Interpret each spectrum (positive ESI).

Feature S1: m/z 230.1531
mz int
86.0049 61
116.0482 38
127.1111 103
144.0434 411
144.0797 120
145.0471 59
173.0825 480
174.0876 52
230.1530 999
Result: Ion C15H20NO+, likely [M+H]+ of C15H19NO; structure open. RT 8.0 min.
Structure candidates for C15H19NO [M+H]+, most likely first: 0.32 1-Methyl-2-pentyl-4(1H)-quinolinone, CCCCCc1cc(=O)c2ccccc2n1C; 0.11 4-methoxy-2-pentylquinoline, CCCCCc1cc(OC)c2ccccc2n1; 0.03 3-Methyl-2-pentyl-1H-quinolin-4-one, CCCCCc1[nH]c2ccccc2c(=O)c1C; 0.54 not listed
Annotated peaks: m/z 230.1530 precursor; m/z 173.0825 C11H11NO+•; m/z 144.0797 C10H10N+; m/z 144.0434 C9H6NO+; m/z 127.1111 C8H15O+; m/z 116.0482 C8H6N+

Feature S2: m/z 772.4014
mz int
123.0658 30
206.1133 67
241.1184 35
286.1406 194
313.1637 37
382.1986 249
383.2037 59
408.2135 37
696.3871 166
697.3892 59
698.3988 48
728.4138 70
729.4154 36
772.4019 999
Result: Mass differences fit CO2 to 728.4138, C2H2O3 to 698.3988. RT 8.5 min.

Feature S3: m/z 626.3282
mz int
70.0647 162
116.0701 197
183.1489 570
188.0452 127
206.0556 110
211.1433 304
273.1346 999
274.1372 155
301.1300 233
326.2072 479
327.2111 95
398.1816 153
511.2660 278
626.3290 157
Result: Ion C31H44N7O7+, likely [M+H]+ of C31H43N7O7; structure open. RT 7.9 min.
Annotated peaks: m/z 626.3290 precursor; m/z 398.1816 C20H24N5O4+; m/z 211.1433 C11H19N2O2+; m/z 206.0556 C9H8N3O3+; m/z 188.0452 C9H6N3O2+; m/z 183.1489 C10H19N2O+; m/z 116.0701 C5H10NO2+; m/z 70.0647 C4H8N+

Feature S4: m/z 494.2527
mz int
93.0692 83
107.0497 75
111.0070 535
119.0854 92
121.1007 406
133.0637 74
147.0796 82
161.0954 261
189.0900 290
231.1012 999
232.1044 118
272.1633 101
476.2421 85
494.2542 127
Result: Low-mass fragments fit 121.1007 C9H13+, 119.0854 C9H11+, 111.0070 C5H3O3+, 107.0497 C7H7O+, 93.0692 C7H9+. RT 8.1 min.

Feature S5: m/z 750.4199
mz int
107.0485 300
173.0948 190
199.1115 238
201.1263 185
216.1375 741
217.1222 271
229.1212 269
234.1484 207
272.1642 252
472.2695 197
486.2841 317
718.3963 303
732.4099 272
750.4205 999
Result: Mass differences fit H2O to 732.4099, CH4O to 718.3963. RT 8.1 min.

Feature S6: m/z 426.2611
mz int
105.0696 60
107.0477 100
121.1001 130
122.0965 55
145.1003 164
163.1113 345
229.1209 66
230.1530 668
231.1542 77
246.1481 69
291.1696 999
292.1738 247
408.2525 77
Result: Tentative composition C26H36NO4+. RT 8.0 min.
Annotated peaks: m/z 408.2525 C26H34NO3+; m/z 246.1481 C15H20NO2+; m/z 230.1530 C15H20NO+; m/z 229.1209 C15H17O2+; m/z 163.1113 C11H15O+; m/z 145.1003 C11H13+; m/z 122.0965 C8H12N+; m/z 121.1001 C9H13+; m/z 107.0477 C7H7O+; m/z 105.0696 C8H9+

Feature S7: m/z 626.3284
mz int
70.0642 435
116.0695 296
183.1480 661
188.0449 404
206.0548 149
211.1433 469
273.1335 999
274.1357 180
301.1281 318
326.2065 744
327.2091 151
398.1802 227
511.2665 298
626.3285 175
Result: Ion C31H44N7O7+, likely [M+H]+ of C31H43N7O7; structure open. RT 8.4 min.
Annotated peaks: m/z 626.3285 precursor; m/z 398.1802 C20H24N5O4+; m/z 211.1433 C11H19N2O2+; m/z 206.0548 C9H8N3O3+; m/z 188.0449 C9H6N3O2+; m/z 183.1480 C10H19N2O+; m/z 116.0695 C5H10NO2+; m/z 70.0642 C4H8N+

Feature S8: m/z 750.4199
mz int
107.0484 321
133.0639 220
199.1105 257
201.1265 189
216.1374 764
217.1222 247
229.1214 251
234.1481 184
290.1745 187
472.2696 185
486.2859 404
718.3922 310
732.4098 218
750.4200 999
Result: Mass differences fit H2O to 732.4098, CH4O to 718.3922. RT 8.1 min.

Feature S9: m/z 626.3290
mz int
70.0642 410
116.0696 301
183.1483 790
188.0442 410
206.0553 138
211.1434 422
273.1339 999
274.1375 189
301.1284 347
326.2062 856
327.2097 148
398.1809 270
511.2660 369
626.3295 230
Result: Ion C31H44N7O7+, likely [M+H]+ of C31H43N7O7; structure open. RT 8.4 min.
Annotated peaks: m/z 626.3295 precursor; m/z 398.1809 C20H24N5O4+; m/z 273.1339 C14H17N4O2+; m/z 211.1434 C11H19N2O2+; m/z 206.0553 C9H8N3O3+; m/z 188.0442 C9H6N3O2+; m/z 183.1483 C10H19N2O+; m/z 116.0696 C5H10NO2+; m/z 70.0642 C4H8N+

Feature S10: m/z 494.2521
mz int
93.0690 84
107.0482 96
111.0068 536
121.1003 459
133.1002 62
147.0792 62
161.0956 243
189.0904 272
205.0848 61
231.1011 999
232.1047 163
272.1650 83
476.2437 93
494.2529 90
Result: Candidate ion formulas, none certain: C24H41NNaO6S+ (100% of fragment height). Low-mass fragments fit 133.1002 C10H13+, 121.1003 C9H13+, 111.0068 C5H3O3+, 93.0690 C7H9+. RT 8.1 min.

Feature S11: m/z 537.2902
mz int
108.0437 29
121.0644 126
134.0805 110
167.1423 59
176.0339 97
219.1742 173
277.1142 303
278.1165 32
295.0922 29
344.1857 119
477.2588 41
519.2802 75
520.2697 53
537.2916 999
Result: Tentative composition C26H41N4O8+. A better scan would help confirm this. RT 8.4 min.
Annotated peaks: m/z 537.2916 precursor; m/z 519.2802 C26H39N4O7+; m/z 477.2588 C25H37N2O7+; m/z 295.0922 C13H15N2O6+; m/z 219.1742 C15H23O+; m/z 176.0339 C9H6NO3+; m/z 167.1423 C11H19O+; m/z 134.0805 C5H12NO3+; m/z 121.0644 C8H9O+; m/z 108.0437 C6H6NO+

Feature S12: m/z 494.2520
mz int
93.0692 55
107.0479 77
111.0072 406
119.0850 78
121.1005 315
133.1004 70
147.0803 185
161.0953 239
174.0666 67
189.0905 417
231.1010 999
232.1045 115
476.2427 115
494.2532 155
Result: Candidate ion formulas, none certain: C24H41NNaO6S+ (97% of fragment height). Mass differences fit H2O to 476.2427. Low-mass fragments fit 133.1004 C10H13+, 121.1005 C9H13+, 119.0850 C9H11+, 111.0072 C5H3O3+, 93.0692 C7H9+. RT 8.3 min.

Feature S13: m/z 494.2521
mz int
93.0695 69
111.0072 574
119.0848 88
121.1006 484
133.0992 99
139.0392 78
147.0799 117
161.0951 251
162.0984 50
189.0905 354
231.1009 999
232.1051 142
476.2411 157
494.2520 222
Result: Mass differences fit H2O to 476.2411. Low-mass fragments fit 121.1006 C9H13+, 119.0848 C9H11+, 111.0072 C5H3O3+, 93.0695 C7H9+. RT 8.4 min.

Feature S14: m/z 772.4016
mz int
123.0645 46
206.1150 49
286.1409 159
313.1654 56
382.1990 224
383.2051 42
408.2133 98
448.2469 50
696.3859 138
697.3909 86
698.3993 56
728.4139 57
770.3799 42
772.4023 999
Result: Mass differences fit CO2 to 728.4139, C2H2O3 to 698.3993. RT 8.5 min.

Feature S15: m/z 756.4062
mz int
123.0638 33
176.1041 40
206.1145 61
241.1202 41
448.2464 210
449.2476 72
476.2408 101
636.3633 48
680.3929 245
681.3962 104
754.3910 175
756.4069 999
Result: Candidate ion formulas, none certain: C45H58NO9+ (100% of fragment height). RT 8.5 min.

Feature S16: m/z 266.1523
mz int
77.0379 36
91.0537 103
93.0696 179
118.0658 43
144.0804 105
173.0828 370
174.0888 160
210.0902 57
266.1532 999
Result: Ion C18H20NO+, likely [M+H]+ of C18H19NO; structure open. Likely class: Quinolines and derivatives. RT 8.5 min.
Annotated peaks: m/z 266.1532 precursor; m/z 210.0902 C14H12NO+; m/z 173.0828 C11H11NO+•; m/z 144.0804 C10H10N+; m/z 93.0696 C7H9+; m/z 91.0537 C7H7+; m/z 77.0379 C6H5+

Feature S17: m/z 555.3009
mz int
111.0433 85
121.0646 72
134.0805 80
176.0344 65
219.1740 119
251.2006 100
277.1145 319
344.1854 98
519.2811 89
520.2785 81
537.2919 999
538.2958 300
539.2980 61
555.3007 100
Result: Candidate ion formulas, none certain: C29H44N2NaO7+ (91% of fragment height). If right, neutral C29H44N2O7, [M+Na]+. Assuming C29H44N2NaO7+: peaks explained: 537.2919 C29H42N2NaO6+, 344.1854 C20H26NO4+, 251.2006 C16H27O2+, 219.1740 C15H23O+, 176.0344 C9H6NO3+, 134.0805 C5H12NO3+, 121.0646 C8H9O+, 111.0433 C6H7O2+. Mass differences fit H2O to 537.2919. RT 8.3 min.

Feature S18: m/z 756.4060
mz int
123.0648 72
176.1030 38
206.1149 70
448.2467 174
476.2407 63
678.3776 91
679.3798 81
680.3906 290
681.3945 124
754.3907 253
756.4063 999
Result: Candidate ion formulas, none certain: C45H58NO9+ (100% of fragment height). RT 8.5 min.

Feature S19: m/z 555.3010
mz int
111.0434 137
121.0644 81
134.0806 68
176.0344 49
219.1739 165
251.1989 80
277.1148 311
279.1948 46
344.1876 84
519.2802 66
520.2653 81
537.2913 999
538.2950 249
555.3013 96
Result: Candidate ion formulas, none certain: C29H44N2NaO7+ (100% of fragment height). Mass differences fit H2O to 537.2913. Low-mass fragments fit 134.0806 C5H12NO3+. RT 8.3 min.

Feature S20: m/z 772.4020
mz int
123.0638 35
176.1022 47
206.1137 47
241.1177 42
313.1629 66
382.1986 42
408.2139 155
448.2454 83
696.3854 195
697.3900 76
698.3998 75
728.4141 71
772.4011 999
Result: Mass differences fit CO2 to 728.4141, C2H2O3 to 698.3998. RT 8.4 min.

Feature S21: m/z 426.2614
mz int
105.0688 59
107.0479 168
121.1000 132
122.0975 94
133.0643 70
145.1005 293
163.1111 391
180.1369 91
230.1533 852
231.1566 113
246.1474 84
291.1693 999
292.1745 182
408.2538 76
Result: Tentative composition C26H36NO4+. RT 8.0 min.
Annotated peaks: m/z 408.2538 C26H34NO3+; m/z 246.1474 C15H20NO2+; m/z 230.1533 C15H20NO+; m/z 180.1369 C11H18NO+; m/z 163.1111 C11H15O+; m/z 145.1005 C11H13+; m/z 133.0643 C9H9O+; m/z 121.1000 C9H13+; m/z 107.0479 C7H7O+; m/z 105.0688 C8H9+

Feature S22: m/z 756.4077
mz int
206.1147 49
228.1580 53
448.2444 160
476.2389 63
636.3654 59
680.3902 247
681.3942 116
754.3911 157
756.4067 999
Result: Candidate ion formulas, none certain: C45H58NO9+ (100% of fragment height). RT 8.4 min.

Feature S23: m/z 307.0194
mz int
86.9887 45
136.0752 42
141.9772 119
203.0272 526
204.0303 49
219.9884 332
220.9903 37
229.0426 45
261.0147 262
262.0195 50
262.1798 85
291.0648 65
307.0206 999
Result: Tentatively O=C(O)C1CSC(c2csc(-c3ccccc3O)n2)=N1 (C13H10N2O3S2, [M+H]+). RT 7.9 min.
Structure candidates for C13H10N2O3S2 [M+H]+, most likely first: 0.52 O=C(O)C1CSC(c2csc(-c3ccccc3O)n2)=N1; 0.06 C=COc1ccc2nc(C3=NC(C(=O)O)CS3)sc2c1; 0.03 O=C(O)C1CSC(C=Cc2nc3ccc(O)cc3s2)=N1; 0.39 not listed
Annotated peaks: m/z 307.0206 precursor; m/z 261.0147 C12H9N2OS2+; m/z 229.0426 C12H9N2OS+; m/z 219.9884 C10H6NOS2+; m/z 203.0272 C10H7N2OS+; m/z 141.9772 C5H4NS2+; m/z 86.9887 C3H3OS+

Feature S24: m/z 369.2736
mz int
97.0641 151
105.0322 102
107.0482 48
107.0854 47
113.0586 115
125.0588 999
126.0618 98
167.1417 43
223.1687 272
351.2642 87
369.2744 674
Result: Ion C20H37N2O4+, likely [M+H]+ of C20H36N2O4; structure open. RT 8.4 min.
Annotated peaks: m/z 369.2744 precursor; m/z 351.2642 C20H35N2O3+; m/z 223.1687 C14H23O2+; m/z 167.1417 C11H19O+; m/z 125.0588 C7H9O2+; m/z 113.0586 C6H9O2+; m/z 107.0854 C8H11+; m/z 107.0482 C7H7O+; m/z 105.0322 C7H5O+; m/z 97.0641 C6H9O+

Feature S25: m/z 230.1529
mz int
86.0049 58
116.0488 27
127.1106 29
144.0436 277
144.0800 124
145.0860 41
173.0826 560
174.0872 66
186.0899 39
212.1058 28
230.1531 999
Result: Tentatively 3-Methyl-2-pentyl-1H-quinolin-4-one, CCCCCc1[nH]c2ccccc2c(=O)c1C (C15H19NO, [M+H]+). RT 8.0 min.
Structure candidates for C15H19NO [M+H]+, most likely first: 0.55 3-Methyl-2-pentyl-1H-quinolin-4-one, CCCCCc1[nH]c2ccccc2c(=O)c1C; 0.12 2-methyl-3-pentyl-1H-quinolin-4-one, CCCCCc1c(C)[nH]c2ccccc2c1=O; 0.05 4-methoxy-2-pentylquinoline, CCCCCc1cc(OC)c2ccccc2n1; 0.04 1-Methyl-2-pentyl-4(1H)-quinolinone, CCCCCc1cc(=O)c2ccccc2n1C; 0.24 not listed
Annotated peaks: m/z 230.1531 precursor; m/z 186.0899 C12H12NO+; m/z 173.0826 C11H11NO+•; m/z 144.0800 C10H10N+; m/z 144.0436 C9H6NO+; m/z 127.1106 C8H15O+; m/z 116.0488 C8H6N+

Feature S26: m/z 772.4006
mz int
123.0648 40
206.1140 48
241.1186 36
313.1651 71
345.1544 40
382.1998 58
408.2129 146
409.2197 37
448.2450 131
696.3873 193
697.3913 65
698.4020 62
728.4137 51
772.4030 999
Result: Mass differences fit CO2 to 728.4137, C2H2O3 to 698.4020. RT 8.4 min.

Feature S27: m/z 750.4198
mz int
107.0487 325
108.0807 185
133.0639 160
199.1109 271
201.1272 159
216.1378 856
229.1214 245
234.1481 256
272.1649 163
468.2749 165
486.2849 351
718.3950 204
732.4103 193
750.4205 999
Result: Mass differences fit H2O to 732.4103, CH4O to 718.3950. Low-mass fragments fit 108.0807 C7H10N+. RT 8.1 min.

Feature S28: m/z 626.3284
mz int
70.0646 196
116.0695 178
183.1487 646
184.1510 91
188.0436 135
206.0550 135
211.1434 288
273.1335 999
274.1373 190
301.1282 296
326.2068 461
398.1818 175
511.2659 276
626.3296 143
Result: Ion C31H44N7O7+, likely [M+H]+ of C31H43N7O7; structure open. RT 7.9 min.
Annotated peaks: m/z 626.3296 precursor; m/z 398.1818 C20H24N5O4+; m/z 211.1434 C11H19N2O2+; m/z 206.0550 C9H8N3O3+; m/z 188.0436 C9H6N3O2+; m/z 183.1487 C10H19N2O+; m/z 116.0695 C5H10NO2+; m/z 70.0646 C4H8N+

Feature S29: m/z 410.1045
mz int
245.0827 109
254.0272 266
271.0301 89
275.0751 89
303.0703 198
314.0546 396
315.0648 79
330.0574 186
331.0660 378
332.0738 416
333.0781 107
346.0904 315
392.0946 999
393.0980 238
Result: Mass differences fit H2O to 392.0946, CH2O2 + H2O to 346.0904. RT 8.1 min.

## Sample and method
Source: Burkholderia
Instrument: impact
Extract: ethyl acetate
Strain: Burkholderia thailandensis E264
Medium: LB
Time: 48 h
Title: Burkholderia trimethoprim LB
